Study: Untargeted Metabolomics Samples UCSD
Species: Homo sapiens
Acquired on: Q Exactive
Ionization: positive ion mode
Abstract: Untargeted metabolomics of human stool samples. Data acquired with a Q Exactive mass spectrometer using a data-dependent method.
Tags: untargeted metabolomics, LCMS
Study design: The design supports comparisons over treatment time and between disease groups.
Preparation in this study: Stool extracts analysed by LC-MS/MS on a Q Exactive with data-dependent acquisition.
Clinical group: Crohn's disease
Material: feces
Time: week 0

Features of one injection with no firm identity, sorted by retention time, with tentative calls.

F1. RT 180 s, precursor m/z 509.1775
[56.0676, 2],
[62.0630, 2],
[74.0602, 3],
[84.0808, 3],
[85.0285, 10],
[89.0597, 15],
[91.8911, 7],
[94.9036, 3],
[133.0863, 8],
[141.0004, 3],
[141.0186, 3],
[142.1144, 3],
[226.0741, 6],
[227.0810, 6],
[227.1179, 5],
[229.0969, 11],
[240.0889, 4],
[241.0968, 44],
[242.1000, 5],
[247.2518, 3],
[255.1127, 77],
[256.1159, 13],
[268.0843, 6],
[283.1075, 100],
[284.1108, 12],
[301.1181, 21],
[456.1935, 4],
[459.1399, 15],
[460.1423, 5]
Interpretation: Small ions: 133.0863 C6H13O3+, 89.0597 C4H9O2+, 85.0285 C4H5O2+. Possible markers: 89.0597 (polyethylene glycol unit). Candidate ion formulas, none certain: C24H33N2O6S2+ 0.12.

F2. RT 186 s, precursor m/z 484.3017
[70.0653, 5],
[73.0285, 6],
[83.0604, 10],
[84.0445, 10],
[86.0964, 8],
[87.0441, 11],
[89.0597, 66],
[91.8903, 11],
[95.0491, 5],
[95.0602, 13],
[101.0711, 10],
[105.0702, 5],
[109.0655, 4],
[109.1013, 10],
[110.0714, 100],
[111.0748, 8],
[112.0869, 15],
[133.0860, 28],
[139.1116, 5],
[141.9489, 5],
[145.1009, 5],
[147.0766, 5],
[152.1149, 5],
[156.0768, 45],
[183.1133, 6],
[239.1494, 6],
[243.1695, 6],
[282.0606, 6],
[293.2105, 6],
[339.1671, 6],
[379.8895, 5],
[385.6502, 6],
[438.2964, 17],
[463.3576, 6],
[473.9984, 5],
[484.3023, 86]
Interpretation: Ion C24H42N3O7+, likely [M+H]+ of C24H41N3O7; structure open. This scan alone may not settle the call. Estimated probability 0.77.
Peak formulas, by exact mass: 484.3023: precursor; 438.2964: C23H40N3O5+ (loss of CH2O2); 293.2105: C18H29O3+; 243.1695: C12H23N2O3+; 239.1494: C10H23O6+; 183.1133: C9H15N2O2+; 156.0768: C6H10N3O2+; 147.0766: C5H11N2O3+; 145.1009: C11H13+; 139.1116: C9H15O+; 112.0869: C5H10N3+; 110.0714: C5H8N3+; 109.1013: C8H13+; 109.0655: C7H9O+; 105.0702: C8H9+; 101.0711: C4H9N2O+; 95.0602: C5H7N2+; 95.0491: C6H7O+; 87.0441: C4H7O2+; 86.0964: C5H12N+; 84.0445: C4H6NO+; 83.0604: C4H7N2+; 73.0285: C3H5O2+; 70.0653: C4H8N+

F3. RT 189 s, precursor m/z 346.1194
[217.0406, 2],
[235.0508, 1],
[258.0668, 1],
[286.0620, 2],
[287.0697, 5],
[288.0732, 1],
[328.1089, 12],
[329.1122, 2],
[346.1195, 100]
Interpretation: [M+H]+ of C17H16FN3O4, probably 3-oxociprofloxacin, O=C1CN(c2cc3c(cc2F)c(=O)c(C(=O)O)cn3C2CC2)CCN1. Estimated probability 0.71.
Peak formulas, by exact mass: 346.1195: precursor; 328.1089: C17H15FN3O3+ (loss of H2O); 287.0697: C14H10FN3O3+•; 286.0620: C14H9FN3O3+ (loss of C3H8O)
Structure candidates for C17H16FN3O4 [M+H]+, most likely first: 3-oxociprofloxacin, O=C1CN(c2cc3c(cc2F)c(=O)c(C(=O)O)cn3C2CC2)CCN1, p=71%; not listed, p=29%

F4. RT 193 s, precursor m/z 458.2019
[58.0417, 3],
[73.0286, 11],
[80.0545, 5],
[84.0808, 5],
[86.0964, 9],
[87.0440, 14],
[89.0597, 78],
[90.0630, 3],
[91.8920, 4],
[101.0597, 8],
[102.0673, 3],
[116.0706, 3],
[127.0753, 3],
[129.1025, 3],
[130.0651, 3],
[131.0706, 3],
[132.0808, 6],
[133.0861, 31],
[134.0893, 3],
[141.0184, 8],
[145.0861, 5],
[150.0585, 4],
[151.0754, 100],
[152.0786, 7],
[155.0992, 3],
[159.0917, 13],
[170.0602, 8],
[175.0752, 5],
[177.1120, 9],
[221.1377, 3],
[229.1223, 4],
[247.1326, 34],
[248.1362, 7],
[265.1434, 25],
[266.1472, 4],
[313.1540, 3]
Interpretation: Ion formula probably C21H32NO10+. Estimated probability 0.58.
Peak formulas, by exact mass: 265.1434: C15H21O4+; 247.1326: C15H19O3+; 229.1223: C15H17O2+; 177.1120: C8H17O4+; 175.0752: C11H11O2+; 170.0602: C11H8NO+; 151.0754: C9H11O2+; 145.0861: C7H13O3+; 141.0184: C6H5O4+; 133.0861: C6H13O3+; 101.0597: C5H9O2+; 89.0597: C4H9O2+; 87.0440: C4H7O2+; 73.0286: C3H5O2+

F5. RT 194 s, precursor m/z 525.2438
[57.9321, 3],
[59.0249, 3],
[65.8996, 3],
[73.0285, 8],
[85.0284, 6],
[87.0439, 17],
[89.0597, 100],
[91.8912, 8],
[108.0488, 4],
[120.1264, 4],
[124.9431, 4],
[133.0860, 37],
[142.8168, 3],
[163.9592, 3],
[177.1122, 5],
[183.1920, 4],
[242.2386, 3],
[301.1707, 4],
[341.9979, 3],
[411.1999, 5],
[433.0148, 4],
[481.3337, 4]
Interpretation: Small ions: 133.0860 C6H13O3+, 89.0597 C4H9O2+, 87.0439 C4H7O2+, 85.0284 C4H5O2+, 73.0285 C3H5O2+. Possible markers: 133.0860 (polyethylene glycol unit), 89.0597 (polyethylene glycol unit). Candidate ion formulas, none certain: C25H37N2O10+ 0.36.

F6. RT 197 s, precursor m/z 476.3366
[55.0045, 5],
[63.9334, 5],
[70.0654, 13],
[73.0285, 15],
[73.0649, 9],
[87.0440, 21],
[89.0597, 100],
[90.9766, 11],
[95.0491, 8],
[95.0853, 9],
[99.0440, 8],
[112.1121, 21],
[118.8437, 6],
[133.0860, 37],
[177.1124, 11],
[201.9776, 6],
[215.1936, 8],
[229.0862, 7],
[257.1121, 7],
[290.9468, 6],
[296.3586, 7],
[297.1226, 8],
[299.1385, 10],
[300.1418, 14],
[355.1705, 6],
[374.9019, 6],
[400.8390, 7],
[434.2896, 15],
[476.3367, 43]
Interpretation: Ion formula probably C28H46NO5+. This spectrum alone may not be enough to confirm it. Estimated probability 0.78.
Peak formulas, by exact mass: 476.3367: precursor; 434.2896: C25H40NO5+ (loss of C3H6); 229.0862: C14H13O3+; 99.0440: C5H7O2+; 95.0853: C7H11+; 95.0491: C6H7O+; 87.0440: C4H7O2+; 73.0649: C4H9O+; 73.0285: C3H5O2+

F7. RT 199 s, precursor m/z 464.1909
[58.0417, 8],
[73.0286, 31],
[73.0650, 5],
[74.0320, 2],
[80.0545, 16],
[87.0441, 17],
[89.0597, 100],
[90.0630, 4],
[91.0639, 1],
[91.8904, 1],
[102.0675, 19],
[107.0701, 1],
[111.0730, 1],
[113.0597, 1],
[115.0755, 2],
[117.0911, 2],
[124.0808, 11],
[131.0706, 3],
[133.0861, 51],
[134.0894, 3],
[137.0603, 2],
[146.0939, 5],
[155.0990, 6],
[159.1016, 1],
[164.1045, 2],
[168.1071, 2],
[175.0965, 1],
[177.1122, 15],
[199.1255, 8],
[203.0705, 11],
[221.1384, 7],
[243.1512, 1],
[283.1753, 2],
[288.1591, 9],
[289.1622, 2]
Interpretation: Ion formula probably C23H30NO9+. This scan alone may not settle the call. Estimated probability 0.90.
Peak formulas, by exact mass: 288.1591: C17H22NO3+; 221.1384: C10H21O5+; 203.0705: C12H11O3+; 177.1122: C8H17O4+; 133.0861: C6H13O3+; 89.0597: C4H9O2+; 87.0441: C4H7O2+; 73.0650: C4H9O+; 73.0286: C3H5O2+

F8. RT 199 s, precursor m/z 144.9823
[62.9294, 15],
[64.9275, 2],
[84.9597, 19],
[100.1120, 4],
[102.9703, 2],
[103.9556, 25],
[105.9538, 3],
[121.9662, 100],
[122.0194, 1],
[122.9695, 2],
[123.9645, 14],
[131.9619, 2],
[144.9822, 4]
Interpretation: Reads as inorganic or metal-containing ion. Estimated probability 0.80.
